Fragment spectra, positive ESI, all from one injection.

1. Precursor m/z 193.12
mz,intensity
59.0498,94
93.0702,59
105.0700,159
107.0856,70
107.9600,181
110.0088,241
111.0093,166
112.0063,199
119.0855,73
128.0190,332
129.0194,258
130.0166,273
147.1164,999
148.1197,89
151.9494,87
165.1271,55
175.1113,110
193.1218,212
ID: By mass alone: 165.1271 C11H17O+, 147.1164 C11H15+, 119.0855 C9H11+. No confident formula. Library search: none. Retention time: 34.6 min.

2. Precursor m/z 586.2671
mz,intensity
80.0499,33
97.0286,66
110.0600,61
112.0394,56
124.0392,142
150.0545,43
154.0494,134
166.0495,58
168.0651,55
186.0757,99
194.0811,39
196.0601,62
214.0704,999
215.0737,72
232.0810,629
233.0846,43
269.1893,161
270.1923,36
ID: By mass alone: 168.0651 C8H10NO3+, 154.0494 C7H8NO3+, 124.0392 C6H6NO2+, 112.0394 C5H6NO2+, 110.0600 C6H8NO+, 97.0286 C5H5O2+. No confident formula. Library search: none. Retention time: 34.7 min.

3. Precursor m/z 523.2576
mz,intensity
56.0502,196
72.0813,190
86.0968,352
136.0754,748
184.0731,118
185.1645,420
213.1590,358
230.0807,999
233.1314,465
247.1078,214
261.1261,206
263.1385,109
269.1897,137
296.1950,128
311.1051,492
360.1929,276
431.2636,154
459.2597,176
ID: By mass alone: 136.0754 C8H10NO+. Often a marker: 136.0754 (tyrosine immonium); isomers are possible. No confident formula. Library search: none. Retention time: 34.7 min.

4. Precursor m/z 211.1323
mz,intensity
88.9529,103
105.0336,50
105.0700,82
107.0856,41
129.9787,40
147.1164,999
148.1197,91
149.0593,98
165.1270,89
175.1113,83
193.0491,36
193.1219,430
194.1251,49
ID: By mass alone: 165.1270 C11H17O+, 147.1164 C11H15+, 105.0700 C8H9+. No confident formula. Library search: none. Retention time: 34.7 min.

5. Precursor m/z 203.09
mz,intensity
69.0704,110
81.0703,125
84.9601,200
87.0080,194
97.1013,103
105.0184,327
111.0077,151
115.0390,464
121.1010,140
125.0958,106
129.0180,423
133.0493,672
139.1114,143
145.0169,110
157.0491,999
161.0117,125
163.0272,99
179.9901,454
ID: By mass alone: 157.0491 C7H9O4+, 133.0493 C5H9O4+, 129.0180 C5H5O4+, 125.0958 C8H13O+, 115.0390 C5H7O3+, 105.0184 C3H5O4+, 97.1013 C7H13+, 87.0080 C3H3O3+. No confident formula. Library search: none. Retention time: 34.7 min.

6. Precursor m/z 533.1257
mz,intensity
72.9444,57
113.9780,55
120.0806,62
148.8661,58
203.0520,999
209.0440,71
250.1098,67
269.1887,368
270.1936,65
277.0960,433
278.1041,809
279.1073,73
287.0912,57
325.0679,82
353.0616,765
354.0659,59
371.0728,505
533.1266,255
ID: By mass alone: 120.0806 C8H10N+. No confident formula. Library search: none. Retention time: 34.7 min.

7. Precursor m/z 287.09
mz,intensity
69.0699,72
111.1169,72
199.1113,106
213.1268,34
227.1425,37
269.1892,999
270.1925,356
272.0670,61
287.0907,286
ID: By mass alone: 69.0699 C5H9+. No confident formula. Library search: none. Retention time: 34.7 min.

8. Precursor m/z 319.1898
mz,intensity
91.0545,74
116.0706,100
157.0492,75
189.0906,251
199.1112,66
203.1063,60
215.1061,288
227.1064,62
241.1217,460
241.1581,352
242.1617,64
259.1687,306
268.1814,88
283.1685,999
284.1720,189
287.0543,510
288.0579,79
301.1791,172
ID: By mass alone: 157.0492 C7H9O4+, 116.0706 C5H10NO2+, 91.0545 C7H7+. No confident formula. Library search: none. Retention time: 34.7 min.

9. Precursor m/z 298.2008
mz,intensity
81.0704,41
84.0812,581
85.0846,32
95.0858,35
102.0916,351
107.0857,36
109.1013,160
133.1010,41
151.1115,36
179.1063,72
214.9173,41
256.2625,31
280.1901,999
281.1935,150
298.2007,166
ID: By mass alone: 109.1013 C8H13+, 102.0916 C5H12NO+. No confident formula. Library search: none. Retention time: 34.7 min.

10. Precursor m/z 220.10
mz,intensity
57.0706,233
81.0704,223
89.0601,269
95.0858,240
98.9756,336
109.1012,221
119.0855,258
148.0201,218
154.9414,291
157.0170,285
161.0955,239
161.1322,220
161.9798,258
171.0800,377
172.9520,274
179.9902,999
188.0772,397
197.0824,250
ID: By mass alone: 109.1012 C8H13+, 95.0858 C7H11+. No confident formula. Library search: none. Retention time: 34.7 min.

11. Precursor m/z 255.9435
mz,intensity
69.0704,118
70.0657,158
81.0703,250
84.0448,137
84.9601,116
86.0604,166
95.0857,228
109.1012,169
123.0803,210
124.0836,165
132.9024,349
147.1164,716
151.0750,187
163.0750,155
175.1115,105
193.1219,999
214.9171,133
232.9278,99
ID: No confident formula. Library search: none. Retention time: 34.7 min.

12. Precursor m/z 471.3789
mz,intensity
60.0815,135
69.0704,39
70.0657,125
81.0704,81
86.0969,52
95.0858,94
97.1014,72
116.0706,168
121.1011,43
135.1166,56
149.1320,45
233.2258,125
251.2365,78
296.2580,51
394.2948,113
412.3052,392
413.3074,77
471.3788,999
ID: By mass alone: 149.1320 C11H17+, 135.1166 C10H15+, 116.0706 C5H10NO2+, 97.1014 C7H13+, 95.0858 C7H11+. No confident formula. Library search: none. Retention time: 34.7 min.

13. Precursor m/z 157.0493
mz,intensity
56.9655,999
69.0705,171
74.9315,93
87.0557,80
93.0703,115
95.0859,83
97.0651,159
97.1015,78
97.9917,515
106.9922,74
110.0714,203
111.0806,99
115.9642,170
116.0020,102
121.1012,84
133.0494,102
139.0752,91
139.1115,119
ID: By mass alone: 97.0651 C6H9O+. No confident formula. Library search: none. Retention time: 34.8 min.

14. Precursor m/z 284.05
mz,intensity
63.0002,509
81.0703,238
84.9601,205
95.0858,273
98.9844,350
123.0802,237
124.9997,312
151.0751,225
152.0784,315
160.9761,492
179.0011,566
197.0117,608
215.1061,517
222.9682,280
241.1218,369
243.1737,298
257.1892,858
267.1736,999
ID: Reads as calcium adduct ion (CaC12H17O3Cl+). Confidence 0.52. Retention time: 34.8 min.

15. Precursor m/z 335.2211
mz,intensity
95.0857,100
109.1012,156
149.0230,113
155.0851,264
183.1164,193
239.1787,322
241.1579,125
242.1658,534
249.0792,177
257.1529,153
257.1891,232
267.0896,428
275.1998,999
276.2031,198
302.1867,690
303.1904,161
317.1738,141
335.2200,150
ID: By mass alone: 109.1012 C8H13+, 95.0857 C7H11+. No confident formula. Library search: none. Retention time: 34.8 min.

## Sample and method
Species: Aspergillus wentii
MS platform: Q Exactive
Title: FAC-MS A terreus
Tags: FAC-MS
Repository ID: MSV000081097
